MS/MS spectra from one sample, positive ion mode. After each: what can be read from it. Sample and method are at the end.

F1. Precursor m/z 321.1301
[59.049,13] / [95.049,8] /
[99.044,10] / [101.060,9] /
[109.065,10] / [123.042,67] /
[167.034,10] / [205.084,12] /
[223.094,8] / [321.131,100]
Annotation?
Ion formula probably C15H22NaO6+. Another ion of the same compound would help confirm this. It comes off at 2.6 min.
Fragment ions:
321.131 C15H22NaO6+ (precursor)
223.094 C10H16NaO4+ loss of C5H6O2
205.084 C10H14NaO3+ loss of C5H8O3
167.034 C8H7O4+ loss of C7H15NaO2
123.042 C5H8NaO2+ loss of C10H14O4
109.065 C7H9O+
101.060 C5H9O2+
99.044 C5H7O2+
95.049 C6H7O+
59.049 C3H7O+

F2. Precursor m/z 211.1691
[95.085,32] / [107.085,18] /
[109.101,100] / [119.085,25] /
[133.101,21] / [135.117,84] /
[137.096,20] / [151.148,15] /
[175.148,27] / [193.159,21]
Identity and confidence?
Likely formula C13H22O2 ([M+H]+, ion C13H23O2+). It comes off at 2.7 min.
Fragment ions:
193.159 C13H21O+ loss of H2O
175.148 C13H19+ loss of 2 H2O
151.148 C11H19+ loss of C2H4O2
137.096 C9H13O+ loss of C4H10O
135.117 C10H15+ loss of C3H8O2
109.101 C8H13+ loss of C5H10O2
107.085 C8H11+ loss of C5H12O2
95.085 C7H11+ loss of C6H12O2

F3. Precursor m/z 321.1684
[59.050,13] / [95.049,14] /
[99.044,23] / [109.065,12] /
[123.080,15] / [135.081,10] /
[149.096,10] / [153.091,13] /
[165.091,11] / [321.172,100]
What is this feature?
Tentative formulas, best first: C18H25O5+, score 0.71. If right, neutral C18H24O5, [M+H]+. Under C18H25O5+: fragment formulas: 165.091 C10H13O2+, 109.065 C7H9O+, 99.044 C5H7O2+, 95.049 C6H7O+, 59.050 C3H7O+. It comes off at 2.5 min.

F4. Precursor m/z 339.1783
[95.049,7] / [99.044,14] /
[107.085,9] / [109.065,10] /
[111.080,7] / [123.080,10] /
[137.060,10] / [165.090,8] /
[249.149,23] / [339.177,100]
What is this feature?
Ion formula probably C18H27O6+. This spectrum alone may not be enough to confirm it. It comes off at 2.4 min.
Possible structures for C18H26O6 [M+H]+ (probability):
bis(3-hydroxy-2,2-dimethylpropyl) benzene-1,4-dicarboxylate, CC(C)(CO)COC(=O)c1ccc(C(=O)OCC(C)(C)CO)cc1 (0.08)
bis(5-hydroxypentyl) benzene-1,4-dicarboxylate, O=C(OCCCCCO)c1ccc(C(=O)OCCCCCO)cc1 (0.05)
not listed (0.87)
Fragment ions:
339.177 C18H27O6+ (precursor)
249.149 C15H21O3+ loss of C3H6O3
165.090 C10H13O2+ loss of C8H14O4
137.060 C8H9O2+
111.080 C7H11O+
109.065 C7H9O+
107.085 C8H11+
99.044 C5H7O2+
95.049 C6H7O+

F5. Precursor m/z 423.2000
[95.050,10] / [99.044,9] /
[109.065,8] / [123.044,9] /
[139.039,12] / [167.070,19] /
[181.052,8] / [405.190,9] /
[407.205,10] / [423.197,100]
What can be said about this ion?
Mass differences fit H2O to 405.190. By mass alone: 95.050 C6H7O+. It comes off at 2.4 min.

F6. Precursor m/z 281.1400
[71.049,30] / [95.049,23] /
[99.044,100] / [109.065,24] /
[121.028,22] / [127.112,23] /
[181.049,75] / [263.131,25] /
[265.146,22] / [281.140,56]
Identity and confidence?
Tentative formulas, best first: C15H21O5+, score 0.49. Mass differences fit H2O to 263.131. It comes off at 2.5 min.

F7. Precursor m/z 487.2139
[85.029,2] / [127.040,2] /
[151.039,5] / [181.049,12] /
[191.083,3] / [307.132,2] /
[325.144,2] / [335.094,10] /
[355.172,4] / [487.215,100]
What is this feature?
Ion formula probably C21H36NaO11+. It comes off at 2.4 min.
Fragment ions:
487.215 C21H36NaO11+ (precursor)
355.172 C16H28NaO7+ loss of C5H8O4
335.094 C11H20NaO10+ loss of C10H16O
181.049 C9H9O4+
151.039 C8H7O3+
85.029 C4H5O2+

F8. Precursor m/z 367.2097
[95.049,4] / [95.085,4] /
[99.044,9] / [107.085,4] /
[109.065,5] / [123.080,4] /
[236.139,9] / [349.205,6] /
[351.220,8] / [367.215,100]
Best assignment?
By mass alone: 107.085 C8H11+, 95.085 C7H11+. It comes off at 2.5 min.

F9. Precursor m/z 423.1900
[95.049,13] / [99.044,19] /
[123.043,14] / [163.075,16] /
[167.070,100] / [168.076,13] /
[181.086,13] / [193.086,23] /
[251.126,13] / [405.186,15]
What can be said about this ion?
No annotation. It comes off at 2.7 min.

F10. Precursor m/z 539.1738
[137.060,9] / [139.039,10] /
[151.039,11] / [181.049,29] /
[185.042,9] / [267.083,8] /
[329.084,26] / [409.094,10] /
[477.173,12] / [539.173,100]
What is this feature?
Tentatively COc1cc(C=CCO)cc(OC)c1OC1OC(COC(=O)CC(C)(O)CC(=O)O)C(O)C(O)C1O or a related isomer (C23H32O13, [M+Na]+). This scan alone may not settle the call. It comes off at 2.6 min.
Possible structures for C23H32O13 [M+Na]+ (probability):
COc1cc(C=CCO)cc(OC)c1OC1OC(COC(=O)CC(C)(O)CC(=O)O)C(O)C(O)C1O (0.26)
not listed (0.74)
Fragment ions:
539.173 C23H32NaO13+ (precursor)
477.173 C22H30NaO10+ loss of CH2O3
409.094 C13H22NaO13+ loss of C10H10
329.084 C12H18NaO9+
267.083 C11H16NaO6+
185.042 C6H10NaO5+
181.049 C9H9O4+
151.039 C8H7O3+
139.039 C7H7O3+
137.060 C8H9O2+

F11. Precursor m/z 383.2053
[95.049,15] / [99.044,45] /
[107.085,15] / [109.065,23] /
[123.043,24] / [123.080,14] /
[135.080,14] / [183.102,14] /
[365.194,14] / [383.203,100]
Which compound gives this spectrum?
Ion formula probably C20H31O7+. This scan alone may not settle the call. It comes off at 2.7 min.
Fragment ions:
383.203 C20H31O7+ (precursor)
365.194 C20H29O6+ loss of H2O
183.102 C10H15O3+
123.043 C7H7O2+
109.065 C7H9O+
107.085 C8H11+
99.044 C5H7O2+
95.049 C6H7O+

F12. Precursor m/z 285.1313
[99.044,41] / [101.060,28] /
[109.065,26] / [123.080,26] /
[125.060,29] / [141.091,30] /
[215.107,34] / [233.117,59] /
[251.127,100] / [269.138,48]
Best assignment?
Unknown. It comes off at 2.5 min.

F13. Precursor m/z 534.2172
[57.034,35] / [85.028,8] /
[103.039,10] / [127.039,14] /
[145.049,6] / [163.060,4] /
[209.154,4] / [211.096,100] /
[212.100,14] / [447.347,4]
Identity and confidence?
Likely formula C23H32O13 ([M+NH4]+, ion C23H36NO13+). It comes off at 2.6 min.
Fragment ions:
211.096 C11H15O4+
209.154 C13H21O2+
145.049 C6H9O4+
127.039 C6H7O3+
103.039 C4H7O3+
85.028 C4H5O2+
57.034 C3H5O+

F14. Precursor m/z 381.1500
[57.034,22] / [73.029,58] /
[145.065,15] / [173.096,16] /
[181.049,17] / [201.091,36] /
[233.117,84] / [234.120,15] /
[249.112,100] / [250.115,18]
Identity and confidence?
By mass alone: 73.029 C3H5O2+, 57.034 C3H5O+. It comes off at 2.4 min.

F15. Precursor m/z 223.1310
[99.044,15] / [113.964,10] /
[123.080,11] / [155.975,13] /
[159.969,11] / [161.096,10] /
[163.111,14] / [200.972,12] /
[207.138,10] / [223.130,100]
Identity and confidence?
Likely inorganic or metal-containing ion. This scan alone may not settle the call. It comes off at 2.5 min.

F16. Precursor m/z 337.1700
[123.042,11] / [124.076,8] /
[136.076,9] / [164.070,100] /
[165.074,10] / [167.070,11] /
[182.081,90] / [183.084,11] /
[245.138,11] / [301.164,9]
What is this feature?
No annotation. It comes off at 2.6 min.

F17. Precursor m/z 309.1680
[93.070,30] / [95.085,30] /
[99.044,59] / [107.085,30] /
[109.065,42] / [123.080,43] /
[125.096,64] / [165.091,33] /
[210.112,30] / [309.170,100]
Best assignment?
Tentative formulas, best first: C17H25O5+, score 0.16. By mass alone: 107.085 C8H11+, 95.085 C7H11+, 93.070 C7H9+. It comes off at 2.6 min.

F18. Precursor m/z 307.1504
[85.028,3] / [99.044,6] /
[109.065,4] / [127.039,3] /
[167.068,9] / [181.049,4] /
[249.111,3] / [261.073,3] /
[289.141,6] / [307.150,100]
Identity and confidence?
Likely formula C15H24O5 ([M+Na]+, ion C15H24NaO5+). It comes off at 2.4 min.
Fragment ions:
307.150 C15H24NaO5+ (precursor)
289.141 C15H22NaO4+ loss of H2O
181.049 C9H9O4+ loss of C6H15NaO
167.068 C7H12NaO3+ loss of C8H12O2
127.039 C6H7O3+ loss of C9H17NaO2
109.065 C7H9O+ loss of C8H15NaO4
99.044 C5H7O2+
85.028 C4H5O2+

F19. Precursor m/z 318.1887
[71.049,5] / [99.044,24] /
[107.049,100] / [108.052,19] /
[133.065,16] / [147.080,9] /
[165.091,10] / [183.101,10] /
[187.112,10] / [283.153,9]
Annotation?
Likely formula C15H24O6 ([M+NH4]+, ion C15H28NO6+). It comes off at 2.7 min.
Fragment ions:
283.153 C15H23O5+ loss of H2O + NH3
187.112 C13H15O+ loss of C2H13NO5
183.101 C10H15O3+ loss of C5H13NO3
165.091 C10H13O2+ loss of C5H15NO4
147.080 C10H11O+ loss of C5H17NO5
133.065 C9H9O+ loss of C6H19NO5
107.049 C7H7O+
99.044 C5H7O2+
71.049 C4H7O+

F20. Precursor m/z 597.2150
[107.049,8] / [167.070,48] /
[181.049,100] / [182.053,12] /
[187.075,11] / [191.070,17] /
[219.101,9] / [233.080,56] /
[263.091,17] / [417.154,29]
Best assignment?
Likely formula C28H36O14 ([M+H]+, ion C28H37O14+). Likely class: Lignan glycosides. This scan alone may not settle the call. It comes off at 2.4 min.
Fragment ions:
417.154 C22H25O8+ loss of C6H12O6
263.091 C14H15O5+
233.080 C13H13O4+
219.101 C13H15O3+
191.070 C11H11O3+
187.075 C12H11O2+
181.049 C9H9O4+
167.070 C9H11O3+
107.049 C7H7O+

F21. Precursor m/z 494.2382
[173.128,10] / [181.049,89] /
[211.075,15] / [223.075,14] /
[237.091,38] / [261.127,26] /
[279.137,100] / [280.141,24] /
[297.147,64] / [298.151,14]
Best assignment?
Composition C25H36NO9+; not identified further. It comes off at 2.4 min.
Fragment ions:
297.147 C19H21O3+ loss of C6H15NO6
261.127 C19H17O+
237.091 C16H13O2+
223.075 C15H11O2+
211.075 C14H11O2+
181.049 C9H9O4+

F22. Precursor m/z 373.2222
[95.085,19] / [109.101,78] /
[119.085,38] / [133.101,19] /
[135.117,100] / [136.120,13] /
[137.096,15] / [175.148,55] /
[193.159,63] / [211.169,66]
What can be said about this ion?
Likely formula C19H32O7 ([M+H]+, ion C19H33O7+). Likely class: Fatty Acyls. It comes off at 2.6 min.
Possible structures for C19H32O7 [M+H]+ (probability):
CC1=CC(=O)CC(C)(C)C1CCC(C)OC1OC(CO)C(O)C(O)C1O (0.12)
not listed (0.88)
Fragment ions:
211.169 C13H23O2+ loss of C6H10O5
193.159 C13H21O+ loss of C6H12O6
175.148 C13H19+ loss of C6H14O7
137.096 C9H13O+
135.117 C10H15+
119.085 C9H11+
109.101 C8H13+
95.085 C7H11+

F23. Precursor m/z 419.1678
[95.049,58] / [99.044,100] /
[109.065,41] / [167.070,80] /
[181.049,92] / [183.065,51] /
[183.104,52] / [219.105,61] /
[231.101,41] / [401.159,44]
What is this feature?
Likely formula C22H26O8 ([M+H]+, ion C22H27O8+). This scan alone may not settle the call. It comes off at 2.6 min.
Possible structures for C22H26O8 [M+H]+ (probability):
syringaresinol, COc1cc(C2OCC3C(c4cc(OC)c(O)c(OC)c4)OCC23)cc(OC)c1O (0.25)
COc1cc2c(c(OC)c1O)C1c3c(cc(OC)c(O)c3OC)OCC(C2)C1CO (0.06)
COc1cc2c(c(OC)c1O)OCC1Cc3cc(OC)c(O)c(OC)c3C2C1CO (0.03)
not listed (0.66)
Fragment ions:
401.159 C22H25O7+ loss of H2O
231.101 C14H15O3+ loss of C8H12O5
183.065 C9H11O4+
181.049 C9H9O4+
167.070 C9H11O3+
109.065 C7H9O+
99.044 C5H7O2+
95.049 C6H7O+

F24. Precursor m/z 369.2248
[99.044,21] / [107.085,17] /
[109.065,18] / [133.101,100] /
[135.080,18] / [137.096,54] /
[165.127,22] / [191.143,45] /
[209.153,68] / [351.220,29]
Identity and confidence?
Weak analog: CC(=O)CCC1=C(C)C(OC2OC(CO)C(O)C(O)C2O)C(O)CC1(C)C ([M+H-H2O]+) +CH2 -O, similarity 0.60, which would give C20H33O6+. Tentative formulas, best first: C20H33O6+, score 0.12. By mass alone: 107.085 C8H11+. It comes off at 2.5 min.

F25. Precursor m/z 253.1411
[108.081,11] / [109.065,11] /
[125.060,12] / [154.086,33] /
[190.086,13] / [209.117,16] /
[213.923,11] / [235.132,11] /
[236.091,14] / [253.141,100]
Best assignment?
By mass alone: 108.081 C7H10N+. It comes off at 2.5 min.

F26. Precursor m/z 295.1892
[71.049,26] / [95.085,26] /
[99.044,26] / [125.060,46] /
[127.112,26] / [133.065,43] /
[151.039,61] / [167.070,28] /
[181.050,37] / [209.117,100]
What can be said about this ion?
Likely formula C17H26O4 ([M+H]+, ion C17H27O4+). It comes off at 2.4 min.
Possible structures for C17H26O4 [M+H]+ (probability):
6-Gingerol, CCCCCC(O)CC(=O)CCc1ccc(O)c(OC)c1 (0.14)
not listed (0.86)
Fragment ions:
209.117 C12H17O3+ loss of C5H10O
181.050 C9H9O4+ loss of C8H18
167.070 C9H11O3+ loss of C8H16O
151.039 C8H7O3+ loss of C9H20O
133.065 C9H9O+ loss of C8H18O3
127.112 C8H15O+ loss of C9H12O3
125.060 C7H9O2+ loss of C10H18O2
99.044 C5H7O2+ loss of C12H20O2
95.085 C7H11+
71.049 C4H7O+

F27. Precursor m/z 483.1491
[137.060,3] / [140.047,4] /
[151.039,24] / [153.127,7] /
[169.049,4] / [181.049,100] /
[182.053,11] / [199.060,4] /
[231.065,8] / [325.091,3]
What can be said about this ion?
Tentatively 4-Hydroxy-2-methoxyphenol 1-O-(6-O-syringoyl)glucoside, COc1cc(O)ccc1OC1OC(COC(=O)c2cc(OC)c(O)c(OC)c2)C(O)C(O)C1O or a related isomer (C22H26O12, [M+H]+). Likely class: Tannins. It comes off at 2.4 min.
Possible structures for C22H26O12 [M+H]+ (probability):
COc1cc(OC2OC(COC(=O)c3cc(OC)c(O)c(OC)c3)C(O)C(O)C2O)ccc1O (0.13)
4-Hydroxy-2-methoxyphenol 1-O-(6-O-syringoyl)glucoside, COc1cc(O)ccc1OC1OC(COC(=O)c2cc(OC)c(O)c(OC)c2)C(O)C(O)C1O (0.07)
not listed (0.80)
Fragment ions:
231.065 C13H11O4+
181.049 C9H9O4+
153.127 C10H17O+
151.039 C8H7O3+

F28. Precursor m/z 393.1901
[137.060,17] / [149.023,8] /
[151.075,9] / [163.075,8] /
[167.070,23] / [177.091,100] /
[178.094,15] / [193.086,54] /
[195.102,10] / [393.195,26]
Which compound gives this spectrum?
Likely formula C21H28O7 ([M+H]+, ion C21H29O7+). It comes off at 2.5 min.
Fragment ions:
393.195 C21H29O7+ (precursor)
195.102 C11H15O3+ loss of C10H14O4
193.086 C11H13O3+
177.091 C11H13O2+
167.070 C9H11O3+
163.075 C10H11O2+
151.075 C9H11O2+
149.023 C8H5O3+
137.060 C8H9O2+

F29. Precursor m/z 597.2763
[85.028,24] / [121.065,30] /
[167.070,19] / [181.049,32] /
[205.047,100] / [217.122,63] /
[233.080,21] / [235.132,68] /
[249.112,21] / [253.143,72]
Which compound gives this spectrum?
Ion formula probably C26H45O15+. It comes off at 2.4 min.
Fragment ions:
253.143 C14H21O4+
249.112 C14H17O4+
235.132 C14H19O3+
233.080 C13H13O4+
217.122 C14H17O2+
181.049 C9H9O4+
167.070 C9H11O3+
121.065 C8H9O+
85.028 C4H5O2+

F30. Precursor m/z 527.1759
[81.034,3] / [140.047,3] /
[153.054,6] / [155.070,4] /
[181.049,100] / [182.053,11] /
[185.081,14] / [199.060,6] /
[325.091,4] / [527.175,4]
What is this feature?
Tentatively COc1cc(C(=O)OCC2OC(Oc3cc(OC)c(OC)c(OC)c3)C(O)C(O)C2O)cc(OC)c1O or a related isomer (C24H30O13, [M+H]+). Likely class: Tannins. It comes off at 2.6 min.
Possible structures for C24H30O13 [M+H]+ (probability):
COc1cc(C(=O)OCC2OC(Oc3cc(OC)c(OC)c(OC)c3)C(O)C(O)C2O)cc(OC)c1O (0.12)
COc1cc(OC)c(OC2OC(COC(=O)c3cc(OC)c(O)c(OC)c3)C(O)C(O)C2O)c(OC)c1 (in silico) (0.04)
not listed (0.84)
Fragment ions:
527.175 C24H31O13+ (precursor)
325.091 C15H17O8+
199.060 C9H11O5+
185.081 C9H13O4+
181.049 C9H9O4+
155.070 C8H11O3+
153.054 C8H9O3+

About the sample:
Species: Homo sapiens
Acquired on: Q Exactive
Study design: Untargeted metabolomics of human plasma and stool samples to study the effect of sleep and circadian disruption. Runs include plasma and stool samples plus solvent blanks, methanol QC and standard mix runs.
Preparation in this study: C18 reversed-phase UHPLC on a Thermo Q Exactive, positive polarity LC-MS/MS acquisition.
Method: C18 RP-UHPLC, positive mode, Q Exactive
Material: feces
Title: ONR HumanStudy
Tags: Sleep
Repository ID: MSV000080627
